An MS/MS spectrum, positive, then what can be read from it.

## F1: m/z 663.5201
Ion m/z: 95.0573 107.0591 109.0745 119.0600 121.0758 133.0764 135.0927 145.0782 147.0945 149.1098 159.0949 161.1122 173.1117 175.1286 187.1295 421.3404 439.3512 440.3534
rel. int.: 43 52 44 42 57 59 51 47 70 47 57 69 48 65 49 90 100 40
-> Small ions: 133.0764 C8H9N2+, 121.0758 C7H9N2+, 119.0600 C7H7N2+. RT 4.9 min.

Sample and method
Species: Cortinarius causticus
Instrument: impact HD
Sample: setting: wild collected, mushroom festival, rural; material: mushroom fruiting body tissue; extract: methanol
Data set: Mount Pisgah Mushrooms 2019 Samples
MassIVE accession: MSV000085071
